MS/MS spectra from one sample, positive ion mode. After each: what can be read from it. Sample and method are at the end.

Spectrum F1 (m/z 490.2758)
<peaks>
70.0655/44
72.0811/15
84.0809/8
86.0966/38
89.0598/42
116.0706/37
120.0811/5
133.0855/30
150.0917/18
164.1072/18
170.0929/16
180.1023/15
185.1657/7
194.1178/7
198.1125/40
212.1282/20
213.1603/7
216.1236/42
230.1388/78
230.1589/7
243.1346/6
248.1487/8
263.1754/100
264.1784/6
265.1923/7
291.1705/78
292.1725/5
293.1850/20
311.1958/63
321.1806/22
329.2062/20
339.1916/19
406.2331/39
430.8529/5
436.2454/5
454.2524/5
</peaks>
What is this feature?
Likely formula C22H39N3O9 ([M+H]+, ion C22H40N3O9+). Class: Carboxylic acids and derivatives. RT = 121 s.
Peaks:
- 70.0655 = C4H8N+
- 72.0811 = C4H10N+
- 84.0809 = C5H10N+
- 86.0966 = C5H12N+
- 89.0598 = C4H9O2+
- 116.0706 = C5H10NO2+
- 120.0811 = C8H10N+
- 150.0917 = C9H12NO+
- 164.1072 = C10H14NO+
- 170.0929 = C7H12N3O2+
- 180.1023 = C10H14NO2+
- 185.1657 = C10H21N2O+
- 194.1178 = C11H16NO2+
- 198.1125 = C10H16NO3+
- 212.1282 = C11H18NO3+
- 213.1603 = C11H21N2O2+
- 216.1236 = C10H18NO4+
- 230.1388 = C11H20NO4+
- 243.1346 = C11H19N2O4+
- 248.1487 = C11H22NO5+
- 263.1754 = C15H23N2O2+
- 265.1923 = C15H25N2O2+
- 293.1850 = C16H25N2O3+
- 311.1958 = C16H27N2O4+
- 329.2062 = C16H29N2O5+
- 339.1916 = C17H27N2O5+
- 406.2331 = C21H32N3O5+ (CH8O4 lost)
- 436.2454 = C22H34N3O6+ (3 H2O lost)
- 454.2524 = C22H36N3O7+ (2 H2O lost)

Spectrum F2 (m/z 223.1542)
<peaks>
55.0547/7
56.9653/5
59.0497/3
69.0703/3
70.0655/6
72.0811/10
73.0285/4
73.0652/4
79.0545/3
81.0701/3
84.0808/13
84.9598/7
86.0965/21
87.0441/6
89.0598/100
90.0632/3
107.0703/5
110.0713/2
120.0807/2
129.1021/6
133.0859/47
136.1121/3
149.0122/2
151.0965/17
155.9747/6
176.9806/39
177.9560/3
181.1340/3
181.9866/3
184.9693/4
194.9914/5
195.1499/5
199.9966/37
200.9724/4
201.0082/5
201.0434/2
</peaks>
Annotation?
Small ions: 107.0703 C4H11O3+, 89.0598 C4H9O2+, 86.0965 C5H12N+, 84.0808 C5H10N+, 72.0811 C4H10N+, 70.0655 C4H8N+. Often a marker: 89.0598 (polyethylene glycol unit), 86.0965 (leucine or isoleucine immonium); isomers are possible. RT = 124 s

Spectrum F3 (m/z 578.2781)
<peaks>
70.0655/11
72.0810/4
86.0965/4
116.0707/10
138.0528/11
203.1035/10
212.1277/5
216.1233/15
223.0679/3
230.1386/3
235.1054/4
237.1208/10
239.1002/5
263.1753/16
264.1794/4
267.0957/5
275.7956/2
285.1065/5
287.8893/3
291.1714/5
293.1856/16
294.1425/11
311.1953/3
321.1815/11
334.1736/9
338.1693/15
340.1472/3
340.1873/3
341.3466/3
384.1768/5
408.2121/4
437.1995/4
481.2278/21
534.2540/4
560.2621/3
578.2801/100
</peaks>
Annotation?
Small ions: 116.0707 C5H10NO2+, 86.0965 C5H12N+, 72.0810 C4H10N+, 70.0655 C4H8N+. Often a marker: 86.0965 (leucine or isoleucine immonium), 70.0655 (proline immonium); isomers are possible. RT = 121 s

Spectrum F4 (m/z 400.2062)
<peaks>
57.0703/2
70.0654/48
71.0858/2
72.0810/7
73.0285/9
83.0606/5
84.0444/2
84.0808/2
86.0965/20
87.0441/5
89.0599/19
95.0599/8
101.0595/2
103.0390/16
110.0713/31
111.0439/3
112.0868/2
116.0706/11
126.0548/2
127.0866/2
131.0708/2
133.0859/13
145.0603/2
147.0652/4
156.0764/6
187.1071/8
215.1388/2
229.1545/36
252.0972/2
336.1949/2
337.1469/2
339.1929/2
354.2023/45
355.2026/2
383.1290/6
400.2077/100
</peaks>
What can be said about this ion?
Likely formula C18H29N3O7 ([M+H]+, ion C18H30N3O7+). RT = 121 s.
Peaks:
- 57.0703 = C4H9+
- 70.0654 = C4H8N+
- 72.0810 = C4H10N+
- 73.0285 = C3H5O2+
- 83.0606 = C4H7N2+
- 84.0444 = C4H6NO+
- 84.0808 = C5H10N+
- 86.0965 = C5H12N+
- 87.0441 = C4H7O2+
- 89.0599 = C4H9O2+
- 95.0599 = C5H7N2+
- 101.0595 = C5H9O2+
- 103.0390 = C4H7O3+
- 110.0713 = C5H8N3+
- 111.0439 = C6H7O2+
- 116.0706 = C5H10NO2+
- 131.0708 = C6H11O3+
- 147.0652 = C6H11O4+
- 156.0764 = C6H10N3O2+
- 187.1071 = C8H15N2O3+
- 215.1388 = C10H19N2O3+
- 229.1545 = C11H21N2O3+
- 252.0972 = C11H14N3O4+
- 339.1929 = C17H27N2O5+ (CH3NO2 lost)
- 354.2023 = C17H28N3O5+ (CH2O2 lost)
- 400.2077 = precursor

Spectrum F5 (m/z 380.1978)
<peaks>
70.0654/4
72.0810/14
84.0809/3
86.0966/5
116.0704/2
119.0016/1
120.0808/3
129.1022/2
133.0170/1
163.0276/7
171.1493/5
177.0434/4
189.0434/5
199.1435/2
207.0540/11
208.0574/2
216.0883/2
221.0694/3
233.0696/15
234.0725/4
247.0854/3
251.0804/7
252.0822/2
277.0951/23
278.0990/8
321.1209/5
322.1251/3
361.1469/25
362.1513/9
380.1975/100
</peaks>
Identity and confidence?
Small ions: 120.0808 C8H10N+, 116.0704 C5H10NO2+, 86.0966 C5H12N+, 84.0809 C5H10N+, 72.0810 C4H10N+, 70.0654 C4H8N+. Often a marker: 86.0966 (leucine or isoleucine immonium); isomers are possible. RT = 122 s

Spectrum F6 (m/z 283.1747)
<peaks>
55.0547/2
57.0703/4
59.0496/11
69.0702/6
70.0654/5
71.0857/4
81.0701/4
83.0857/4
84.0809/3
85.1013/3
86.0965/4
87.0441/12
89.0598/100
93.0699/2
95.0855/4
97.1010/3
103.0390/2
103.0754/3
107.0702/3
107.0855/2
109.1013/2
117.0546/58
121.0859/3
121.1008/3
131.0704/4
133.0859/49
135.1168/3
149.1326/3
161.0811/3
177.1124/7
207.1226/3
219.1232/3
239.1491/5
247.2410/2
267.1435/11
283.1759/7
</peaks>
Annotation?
Likely Hexaethylene glycol, OCCOCCOCCOCCOCCOCCO or a close isomer (C12H26O7, [M+H]+). RT = 122 s.
Peaks:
- 57.0703 = C4H9+
- 59.0496 = C3H7O+
- 69.0702 = C5H9+
- 81.0701 = C6H9+
- 87.0441 = C4H7O2+
- 89.0598 = C4H9O2+
- 117.0546 = C5H9O3+
- 131.0704 = C6H11O3+
- 177.1124 = C8H17O4+
- 239.1491 = C10H23O6+ (C2H4O lost)
- 267.1435 = C11H23O7+ (CH4 lost)
- 283.1759 = precursor
Structure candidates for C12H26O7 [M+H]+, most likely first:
- Hexaethylene glycol, OCCOCCOCCOCCOCCOCCO: 49%
- none of these: 51%

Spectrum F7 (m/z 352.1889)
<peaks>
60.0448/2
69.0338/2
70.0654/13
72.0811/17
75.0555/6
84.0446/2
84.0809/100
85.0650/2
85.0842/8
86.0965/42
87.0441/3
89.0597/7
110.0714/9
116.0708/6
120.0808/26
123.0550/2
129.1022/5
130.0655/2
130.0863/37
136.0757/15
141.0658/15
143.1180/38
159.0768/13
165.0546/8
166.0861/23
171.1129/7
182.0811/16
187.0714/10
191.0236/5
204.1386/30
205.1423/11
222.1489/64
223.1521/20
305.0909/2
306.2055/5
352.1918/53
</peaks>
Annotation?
Candidate ion formulas, none certain: C14H30N3O5S+ (score 0.11, explains 97%). Small ions: 141.0658 C6H9N2O2+, 120.0808 C8H10N+, 116.0708 C5H10NO2+, 89.0597 C4H9O2+, 86.0965 C5H12N+, 84.0809 C5H10N+, 75.0555 C2H7N2O+, 72.0811 C4H10N+, 70.0654 C4H8N+. Often a marker: 120.0808 (phenylalanine immonium), 86.0965 (leucine or isoleucine immonium), 84.0809 (lysine or pipecolate immonium); isomers are possible. RT = 123 s

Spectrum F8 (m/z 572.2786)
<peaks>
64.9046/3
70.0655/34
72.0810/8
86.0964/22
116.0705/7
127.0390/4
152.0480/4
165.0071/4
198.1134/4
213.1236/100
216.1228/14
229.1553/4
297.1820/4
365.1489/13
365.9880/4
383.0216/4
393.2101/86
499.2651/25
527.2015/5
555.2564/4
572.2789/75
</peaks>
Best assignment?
Small ions: 116.0705 C5H10NO2+, 86.0964 C5H12N+, 72.0810 C4H10N+, 70.0655 C4H8N+. Often a marker: 86.0964 (leucine or isoleucine immonium), 70.0655 (proline immonium); isomers are possible. RT = 123 s

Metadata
Species: Homo sapiens
Mass spectrometer: Q Exactive
Study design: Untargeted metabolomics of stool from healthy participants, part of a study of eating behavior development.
Material: stool
Clinical group: healthy
Extract: ethanol-water (9:1)
Method: C18 RP-UHPLC, Q Exactive, positive mode
Study: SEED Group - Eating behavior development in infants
